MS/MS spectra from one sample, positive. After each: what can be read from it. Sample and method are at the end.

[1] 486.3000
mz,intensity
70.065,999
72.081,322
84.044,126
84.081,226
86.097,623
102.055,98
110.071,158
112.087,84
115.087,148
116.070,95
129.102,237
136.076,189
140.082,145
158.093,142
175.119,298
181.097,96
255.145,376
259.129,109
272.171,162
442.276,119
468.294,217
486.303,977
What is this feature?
Low-mass fragments fit 86.097 C5H12N+, 72.081 C4H10N+, 70.065 C4H8N+. Often a marker: 86.097 (leucine or isoleucine immonium), 70.065 (proline immonium); isomers are possible. RT 2.3 min.

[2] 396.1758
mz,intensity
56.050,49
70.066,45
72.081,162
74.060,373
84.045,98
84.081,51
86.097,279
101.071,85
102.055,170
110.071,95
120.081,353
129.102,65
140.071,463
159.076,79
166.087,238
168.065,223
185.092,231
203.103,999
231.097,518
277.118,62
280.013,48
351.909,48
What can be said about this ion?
Peaks explained: 203.103 C8H15N2O4+, 140.071 C7H10NO2+. Tentatively Thr-Glu-Phe, CC(O)C(N)C(=O)NC(CCC(=O)O)C(=O)NC(Cc1ccccc1)C(=O)O or a related isomer (C18H25N3O7, [M+H]+). Estimated probability 0.68. RT 1.6 min.
Chance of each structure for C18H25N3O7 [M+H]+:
  Thr-Glu-Phe, CC(O)C(N)C(=O)NC(CCC(=O)O)C(=O)NC(Cc1ccccc1)C(=O)O, p=0.68
  Glu-Thr-Phe, CC(O)C(NC(=O)C(N)CCC(=O)O)C(=O)NC(Cc1ccccc1)C(=O)O, p=0.07
  not listed, p=0.25

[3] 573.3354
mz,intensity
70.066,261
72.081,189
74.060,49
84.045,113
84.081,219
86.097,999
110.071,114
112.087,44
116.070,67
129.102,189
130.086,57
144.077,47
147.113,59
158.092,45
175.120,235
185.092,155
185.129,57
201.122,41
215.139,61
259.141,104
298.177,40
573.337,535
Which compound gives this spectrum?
Main product ions: 86.097 C5H12N+, 70.066 C4H8N+. Best ion formula, uncertain: C24H45N8O8+. Estimated probability 0.64. RT 2.1 min.

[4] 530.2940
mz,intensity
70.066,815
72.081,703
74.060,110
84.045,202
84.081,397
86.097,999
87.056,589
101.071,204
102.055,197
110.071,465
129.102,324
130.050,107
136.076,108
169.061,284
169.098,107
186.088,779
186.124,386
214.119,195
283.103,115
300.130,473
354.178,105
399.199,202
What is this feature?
Best ion formula, uncertain: C22H40N7O8+. This spectrum alone may not be enough to confirm it. Estimated probability 0.55. RT 2.2 min.

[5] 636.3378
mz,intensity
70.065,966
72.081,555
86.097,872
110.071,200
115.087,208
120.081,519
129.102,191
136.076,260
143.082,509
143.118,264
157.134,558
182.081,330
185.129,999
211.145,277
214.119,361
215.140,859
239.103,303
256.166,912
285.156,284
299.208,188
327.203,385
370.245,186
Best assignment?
Low-mass fragments fit 157.134 C8H17N2O+, 86.097 C5H12N+, 70.065 C4H8N+. Often a marker: 86.097 (leucine or isoleucine immonium), 70.065 (proline immonium); isomers are possible. RT 2.5 min.

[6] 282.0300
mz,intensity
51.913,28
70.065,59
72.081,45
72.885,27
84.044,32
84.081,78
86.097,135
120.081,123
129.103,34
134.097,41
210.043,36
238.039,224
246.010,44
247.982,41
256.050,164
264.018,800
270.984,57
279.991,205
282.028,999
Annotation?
Ranked ion formulas (unconfirmed): C10H14Cl2NO4+, score 0.11. Low-mass fragments fit 72.081 C4H10N+, 70.065 C4H8N+. RT 1.6 min.

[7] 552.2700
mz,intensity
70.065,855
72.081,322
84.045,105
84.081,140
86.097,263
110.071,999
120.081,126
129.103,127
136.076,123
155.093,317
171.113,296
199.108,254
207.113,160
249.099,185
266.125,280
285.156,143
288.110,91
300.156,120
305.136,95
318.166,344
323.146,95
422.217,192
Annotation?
Ranked ion formulas (unconfirmed): C30H38N3O7+, score 0.12. Low-mass fragments fit 110.071 C5H8N3+, 72.081 C4H10N+, 70.065 C4H8N+. Often a marker: 110.071 (histidine immonium), 70.065 (proline immonium); isomers are possible. RT 2.3 min.

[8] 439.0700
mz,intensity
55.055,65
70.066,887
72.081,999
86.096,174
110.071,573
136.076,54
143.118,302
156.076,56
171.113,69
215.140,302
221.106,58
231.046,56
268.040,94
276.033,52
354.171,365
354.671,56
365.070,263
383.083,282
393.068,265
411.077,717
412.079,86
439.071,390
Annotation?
Losses from the precursor: C2H2O3 to 365.070. Low-mass fragments fit 110.071 C5H8N3+, 72.081 C4H10N+, 70.066 C4H8N+. Often a marker: 110.071 (histidine immonium), 70.066 (proline immonium); isomers are possible. RT 1.6 min.

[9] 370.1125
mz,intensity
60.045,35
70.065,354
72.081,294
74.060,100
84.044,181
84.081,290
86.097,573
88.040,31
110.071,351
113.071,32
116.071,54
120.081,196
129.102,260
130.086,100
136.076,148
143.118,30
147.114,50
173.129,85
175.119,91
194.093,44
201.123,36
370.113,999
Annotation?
Low-mass fragments fit 110.071 C5H8N3+, 86.097 C5H12N+, 70.065 C4H8N+. Often a marker: 110.071 (histidine immonium), 86.097 (leucine or isoleucine immonium), 70.065 (proline immonium); isomers are possible. RT 2.1 min.

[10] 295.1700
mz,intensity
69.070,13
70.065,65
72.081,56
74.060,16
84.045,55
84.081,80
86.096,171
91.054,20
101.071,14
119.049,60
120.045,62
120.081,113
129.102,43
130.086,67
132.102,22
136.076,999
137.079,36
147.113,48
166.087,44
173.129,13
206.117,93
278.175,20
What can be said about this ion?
Low-mass fragments fit 120.081 C8H10N+, 86.096 C5H12N+, 84.081 C5H10N+. Often a marker: 86.096 (leucine or isoleucine immonium); isomers are possible. RT 1.7 min.

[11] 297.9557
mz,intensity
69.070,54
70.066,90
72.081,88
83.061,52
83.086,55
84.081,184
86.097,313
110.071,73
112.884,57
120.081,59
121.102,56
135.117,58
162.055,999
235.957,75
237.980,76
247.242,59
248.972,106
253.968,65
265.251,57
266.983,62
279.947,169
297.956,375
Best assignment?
Low-mass fragments fit 86.097 C5H12N+, 84.081 C5H10N+, 70.066 C4H8N+. Often a marker: 86.097 (leucine or isoleucine immonium), 84.081 (lysine or pipecolate immonium); isomers are possible. RT 1.7 min.

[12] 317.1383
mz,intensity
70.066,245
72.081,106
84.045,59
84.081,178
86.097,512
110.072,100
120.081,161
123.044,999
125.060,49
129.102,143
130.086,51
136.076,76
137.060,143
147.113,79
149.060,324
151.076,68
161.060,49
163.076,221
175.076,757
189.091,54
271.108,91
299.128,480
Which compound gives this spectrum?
Losses from the precursor: H2O to 299.128. Low-mass fragments fit 123.044 C7H7O2+, 86.097 C5H12N+, 70.066 C4H8N+. Often a marker: 86.097 (leucine or isoleucine immonium), 70.066 (proline immonium); isomers are possible. RT 2.5 min.

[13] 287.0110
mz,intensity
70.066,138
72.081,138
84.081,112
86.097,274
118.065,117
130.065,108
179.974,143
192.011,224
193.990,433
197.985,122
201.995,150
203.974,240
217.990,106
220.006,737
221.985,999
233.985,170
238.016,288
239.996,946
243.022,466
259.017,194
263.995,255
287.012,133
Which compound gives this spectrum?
Likely iron adduct ion: FeC12H11N2O3+. Estimated probability 0.81. RT 2.3 min.

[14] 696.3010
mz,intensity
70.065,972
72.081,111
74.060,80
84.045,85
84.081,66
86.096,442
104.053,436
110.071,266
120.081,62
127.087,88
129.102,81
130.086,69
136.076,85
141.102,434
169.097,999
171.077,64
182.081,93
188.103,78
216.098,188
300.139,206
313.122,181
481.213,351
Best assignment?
Peaks explained: 169.097 C8H13N2O2+, 104.053 C4H10NS+, 86.096 C5H12N+, 70.065 C4H8N+. C30H46N7O10S+; most likely C30H45N7O10S as [M+H]+. No structure assigned. Estimated probability 0.83. RT 2.4 min.

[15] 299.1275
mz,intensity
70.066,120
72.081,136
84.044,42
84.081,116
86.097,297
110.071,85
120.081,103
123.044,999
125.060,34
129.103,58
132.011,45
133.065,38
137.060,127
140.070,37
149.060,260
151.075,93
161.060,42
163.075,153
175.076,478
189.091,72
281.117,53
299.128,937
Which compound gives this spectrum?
Ranked ion formulas (unconfirmed): C13H20ClN4O2+, score 0.10. Low-mass fragments fit 123.044 C7H7O2+, 86.097 C5H12N+, 72.081 C4H10N+. Often a marker: 86.097 (leucine or isoleucine immonium); isomers are possible. RT 2.5 min.

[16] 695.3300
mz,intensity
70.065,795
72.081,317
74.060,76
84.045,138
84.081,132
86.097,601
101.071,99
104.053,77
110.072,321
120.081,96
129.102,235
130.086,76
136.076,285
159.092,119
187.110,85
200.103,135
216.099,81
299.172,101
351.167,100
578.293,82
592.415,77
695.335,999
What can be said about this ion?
Low-mass fragments fit 110.072 C5H8N3+, 86.097 C5H12N+, 70.065 C4H8N+. Often a marker: 110.072 (histidine immonium), 86.097 (leucine or isoleucine immonium), 70.065 (proline immonium); isomers are possible. RT 2.5 min.

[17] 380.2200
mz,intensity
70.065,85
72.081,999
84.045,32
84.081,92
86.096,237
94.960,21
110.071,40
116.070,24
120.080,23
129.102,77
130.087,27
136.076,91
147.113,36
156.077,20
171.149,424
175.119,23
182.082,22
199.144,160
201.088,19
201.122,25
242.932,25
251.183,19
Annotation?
Fragments: 171.149 C9H19N2O+, 86.096 C5H12N+, 72.081 C4H10N+. [M+H]+ of C19H29N3O5; probably Val-Val-Tyr, CC(C)C(N)C(=O)NC(C(=O)NC(Cc1ccc(O)cc1)C(=O)O)C(C)C or a near isomer. Estimated probability 0.70. RT 1.7 min.
Chance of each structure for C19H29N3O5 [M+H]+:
  Val-Val-Tyr, CC(C)C(N)C(=O)NC(C(=O)NC(Cc1ccc(O)cc1)C(=O)O)C(C)C, p=0.70
  not listed, p=0.30

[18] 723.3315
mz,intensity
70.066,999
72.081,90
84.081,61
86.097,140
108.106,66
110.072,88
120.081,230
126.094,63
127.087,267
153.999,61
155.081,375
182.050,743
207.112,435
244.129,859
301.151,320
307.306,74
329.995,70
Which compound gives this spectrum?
Fragments: 244.129 C10H18N3O4+, 207.112 C11H15N2O2+, 70.066 C4H8N+. Best ion formula, uncertain: C31H47N8O12+. Estimated probability 0.67. RT 2.2 min.
Chance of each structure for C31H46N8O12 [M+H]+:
  CC(NC(=O)CNC(=O)C1CCCN1C(=O)CNC(=O)C(CO)NC(=O)C(NC(=O)C(Cc1ccccc1)NC(=O)C(N)CO)C(C)O)C(=O)O (in silico), p=0.11
  not listed, p=0.89

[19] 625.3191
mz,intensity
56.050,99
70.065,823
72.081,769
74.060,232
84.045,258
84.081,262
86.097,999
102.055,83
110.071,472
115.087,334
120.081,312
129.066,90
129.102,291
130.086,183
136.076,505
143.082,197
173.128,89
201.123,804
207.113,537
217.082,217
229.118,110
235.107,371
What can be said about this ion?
Fragment formulas: 207.113 C11H15N2O2+, 201.123 C9H17N2O3+, 136.076 C8H10NO+, 86.097 C5H12N+, 72.081 C4H10N+, 70.065 C4H8N+. C28H45N6O10+; most likely C28H44N6O10 as [M+H]+. No structure assigned. Estimated probability 0.79. RT 2.5 min.
Chance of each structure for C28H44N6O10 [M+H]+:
  CC(NC(=O)C(NC(=O)C(NC(=O)C(NC(=O)C(Cc1ccccc1)NC(=O)C(N)CO)C(C)C)C(C)O)C(C)O)C(=O)O (in silico), p=0.19
  not listed, p=0.81

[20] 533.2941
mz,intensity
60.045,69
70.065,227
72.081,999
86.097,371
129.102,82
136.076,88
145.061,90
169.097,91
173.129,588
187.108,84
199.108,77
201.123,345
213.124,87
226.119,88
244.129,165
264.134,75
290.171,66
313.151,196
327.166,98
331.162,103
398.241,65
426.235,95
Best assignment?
Best ion formula, uncertain: C22H41N6O9+. Estimated probability 0.56. RT 2.4 min.

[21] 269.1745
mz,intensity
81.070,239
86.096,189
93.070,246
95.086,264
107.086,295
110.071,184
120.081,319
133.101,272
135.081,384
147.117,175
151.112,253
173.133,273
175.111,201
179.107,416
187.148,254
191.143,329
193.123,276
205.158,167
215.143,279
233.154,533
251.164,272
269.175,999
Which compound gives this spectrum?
Losses from the precursor: H2O to 251.164, 2 H2O to 233.154, 3 H2O to 215.143, CH2O2 + H2O to 205.158. Low-mass fragments fit 135.081 C9H11O+, 120.081 C8H10N+, 107.086 C8H11+. Often a marker: 120.081 (phenylalanine immonium); isomers are possible. RT 2.3 min.

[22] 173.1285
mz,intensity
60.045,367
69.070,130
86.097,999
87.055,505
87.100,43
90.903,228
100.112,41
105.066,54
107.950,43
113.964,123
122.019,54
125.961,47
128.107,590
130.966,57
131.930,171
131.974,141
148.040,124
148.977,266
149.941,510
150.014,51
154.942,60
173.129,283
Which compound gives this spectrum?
Ion formula C8H17N2O2+; adduct and structure open. A better scan would help confirm this. Estimated probability 0.93. RT 1.8 min.

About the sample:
Organism or sample type: Mus musculus
Instrument: Q Exactive
Method: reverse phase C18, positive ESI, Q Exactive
Extract: methanol-water (1:1)
Dataset: ABX 3D Mouse Plates 1-16
MassIVE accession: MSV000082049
